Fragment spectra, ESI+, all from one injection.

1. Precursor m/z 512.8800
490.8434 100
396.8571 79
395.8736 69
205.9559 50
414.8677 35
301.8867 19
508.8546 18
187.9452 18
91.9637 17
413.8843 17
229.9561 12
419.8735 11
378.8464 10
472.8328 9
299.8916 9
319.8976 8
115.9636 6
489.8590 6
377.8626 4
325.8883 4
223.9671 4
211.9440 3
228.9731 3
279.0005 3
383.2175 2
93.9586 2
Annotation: Likely inorganic or metal-containing ion. (p = 0.80). tR 393 s.

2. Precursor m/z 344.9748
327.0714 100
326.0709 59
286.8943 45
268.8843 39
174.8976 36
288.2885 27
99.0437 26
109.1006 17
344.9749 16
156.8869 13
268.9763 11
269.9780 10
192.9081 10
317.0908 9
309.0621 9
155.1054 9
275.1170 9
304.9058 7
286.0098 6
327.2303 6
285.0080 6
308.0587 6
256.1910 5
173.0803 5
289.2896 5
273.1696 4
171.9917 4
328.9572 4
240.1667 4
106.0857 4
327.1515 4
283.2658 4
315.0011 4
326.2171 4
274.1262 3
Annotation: Fragments with one fitting formula: 109.1006 C8H13+, 99.0437 C5H7O2+. tR 398 s.

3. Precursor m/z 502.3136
121.0280 100 C7H5O2+
133.0639 83 C9H9O+
133.0849 79
361.2746 75 C26H35N+•
409.1078 67
165.0913 59
119.0846 52 C9H11+
106.0856 39 C4H12NO2+
158.9633 36
121.0636 32 C8H9O+
291.2304 32 C19H31O2+
427.2572 31
239.9957 30
124.1613 28
366.2866 27
372.4297 27
203.8875 26
156.9583 26
356.6852 26
178.8703 25
357.8580 25
205.0610 24
136.9149 24
Annotation: Best ion formula, uncertain: C29H44NO6+. (p = 0.58). tR 401 s.

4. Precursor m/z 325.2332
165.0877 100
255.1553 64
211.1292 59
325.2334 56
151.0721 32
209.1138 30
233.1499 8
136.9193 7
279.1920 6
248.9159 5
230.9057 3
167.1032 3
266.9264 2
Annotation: Formula candidates: C17H34NaO4+, score 0.26. tR 406 s.

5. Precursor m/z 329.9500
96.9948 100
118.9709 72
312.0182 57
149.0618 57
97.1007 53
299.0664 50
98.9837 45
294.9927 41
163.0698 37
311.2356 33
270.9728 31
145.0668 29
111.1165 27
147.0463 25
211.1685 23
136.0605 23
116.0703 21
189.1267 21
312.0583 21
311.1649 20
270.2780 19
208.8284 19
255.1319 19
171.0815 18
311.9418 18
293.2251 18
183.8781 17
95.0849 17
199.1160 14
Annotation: Fragments with one fitting formula: 116.0703 C5H10NO2+, 111.1165 C8H15+, 97.1007 C7H13+, 95.0849 C7H11+. tR 413 s.

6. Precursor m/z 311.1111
133.0641 100 C9H9O+
294.2049 30
151.0721 18
165.0878 17
195.0980 14
241.1394 9
233.1499 9
197.1136 7
107.0850 6 C8H11+
163.0715 6
209.1139 5
125.0227 5 C6H5O3+
95.0851 5
293.1162 4
282.9917 3
221.1492 3
115.0387 3
293.0788 3
293.1539 3
109.1005 3
181.0827 3
298.9891 3
97.0280 3
269.1145 3
223.1293 3
283.1674 3
269.1526 2
97.1008 2
105.0694 2
139.0383 2
Annotation: Best ion formula, uncertain: C16H15N4O3+. A better scan would help confirm this. (p = 0.69). tR 420 s.

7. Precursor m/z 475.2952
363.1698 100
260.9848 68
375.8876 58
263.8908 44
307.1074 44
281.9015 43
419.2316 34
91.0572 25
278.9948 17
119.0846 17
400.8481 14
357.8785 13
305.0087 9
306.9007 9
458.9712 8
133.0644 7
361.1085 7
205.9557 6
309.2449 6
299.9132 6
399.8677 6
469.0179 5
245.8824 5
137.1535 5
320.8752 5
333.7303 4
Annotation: Ion C28H44O4P+, likely [M+H]+ of C28H43O4P; structure open. tR 425 s.

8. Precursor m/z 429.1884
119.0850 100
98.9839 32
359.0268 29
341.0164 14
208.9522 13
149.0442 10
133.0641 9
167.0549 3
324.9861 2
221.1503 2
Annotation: Likely metal adduct ion. (p = 0.97). tR 427 s.

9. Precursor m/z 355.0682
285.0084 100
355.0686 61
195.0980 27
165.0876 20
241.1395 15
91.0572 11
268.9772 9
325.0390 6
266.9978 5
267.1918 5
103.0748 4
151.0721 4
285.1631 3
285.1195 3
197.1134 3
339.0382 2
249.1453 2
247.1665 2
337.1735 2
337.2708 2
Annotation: Likely siloxane background ion. (p = 0.95). tR 432 s.

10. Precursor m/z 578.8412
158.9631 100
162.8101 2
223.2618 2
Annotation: Likely inorganic or metal-containing ion. (p = 0.65). tR 434 s.

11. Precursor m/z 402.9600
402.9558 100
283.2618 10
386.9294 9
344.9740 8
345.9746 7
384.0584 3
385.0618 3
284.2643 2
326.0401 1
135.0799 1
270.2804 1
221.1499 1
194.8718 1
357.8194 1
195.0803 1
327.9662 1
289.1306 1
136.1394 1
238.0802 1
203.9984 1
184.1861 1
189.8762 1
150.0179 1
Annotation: Likely inorganic or metal-containing ion. A better scan would help confirm this. (p = 0.76). tR 435 s.

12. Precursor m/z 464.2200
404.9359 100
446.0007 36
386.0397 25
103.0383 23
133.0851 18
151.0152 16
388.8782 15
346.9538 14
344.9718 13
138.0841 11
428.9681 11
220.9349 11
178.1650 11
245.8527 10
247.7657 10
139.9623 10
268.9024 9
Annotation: Fragments with one fitting formula: 133.0851 C6H13O3+, 103.0383 C4H7O3+. tR 453 s.

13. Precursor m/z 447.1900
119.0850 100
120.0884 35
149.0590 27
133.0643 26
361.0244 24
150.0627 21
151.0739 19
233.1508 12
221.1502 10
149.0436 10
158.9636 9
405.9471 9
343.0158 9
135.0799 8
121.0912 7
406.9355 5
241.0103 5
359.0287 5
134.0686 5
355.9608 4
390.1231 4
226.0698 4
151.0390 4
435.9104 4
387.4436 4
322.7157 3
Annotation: Fragments with one fitting formula: 135.0799 C9H11O+, 119.0850 C9H11+. tR 455 s.

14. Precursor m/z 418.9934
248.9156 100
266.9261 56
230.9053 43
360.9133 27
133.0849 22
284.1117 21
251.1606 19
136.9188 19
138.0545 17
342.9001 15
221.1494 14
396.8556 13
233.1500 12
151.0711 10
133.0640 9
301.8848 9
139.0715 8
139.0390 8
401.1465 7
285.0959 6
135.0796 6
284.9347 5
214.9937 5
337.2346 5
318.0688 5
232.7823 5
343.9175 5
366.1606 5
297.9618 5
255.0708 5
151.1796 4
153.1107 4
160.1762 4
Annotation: Likely inorganic or metal-containing ion. (p = 0.80). tR 456 s.

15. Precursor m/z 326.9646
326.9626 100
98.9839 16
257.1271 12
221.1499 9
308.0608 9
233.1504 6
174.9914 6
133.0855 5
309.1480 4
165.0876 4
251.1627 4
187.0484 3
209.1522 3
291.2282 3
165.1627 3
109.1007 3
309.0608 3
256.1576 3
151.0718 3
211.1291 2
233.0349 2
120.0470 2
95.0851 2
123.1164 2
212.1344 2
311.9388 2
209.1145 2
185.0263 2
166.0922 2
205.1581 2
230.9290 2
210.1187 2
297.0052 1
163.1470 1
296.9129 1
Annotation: Fragments with one fitting formula: 123.1164 C9H15+, 109.1007 C8H13+, 95.0851 C7H11+. tR 466 s.

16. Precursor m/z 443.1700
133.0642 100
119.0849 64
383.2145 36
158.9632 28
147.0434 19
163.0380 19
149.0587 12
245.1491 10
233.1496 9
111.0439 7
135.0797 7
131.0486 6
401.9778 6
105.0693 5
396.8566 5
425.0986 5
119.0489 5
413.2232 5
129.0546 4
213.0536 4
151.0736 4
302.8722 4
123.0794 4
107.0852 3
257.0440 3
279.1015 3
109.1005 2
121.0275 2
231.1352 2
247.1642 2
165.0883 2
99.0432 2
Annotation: Fragments with one fitting formula: 135.0797 C9H11O+, 119.0849 C9H11+, 111.0439 C6H7O2+, 105.0693 C8H9+. tR 472 s.

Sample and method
Sample origin: Homo sapiens
Acquired on: LTQ Orbitrap Velos
Preparation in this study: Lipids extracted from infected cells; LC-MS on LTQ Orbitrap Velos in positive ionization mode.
Material: cells
Strain: 2B4
Treatment: icSARS-CoV infection
Method: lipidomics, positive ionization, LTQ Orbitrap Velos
Time: 36 h post-infection
Dose: MOI 5
Data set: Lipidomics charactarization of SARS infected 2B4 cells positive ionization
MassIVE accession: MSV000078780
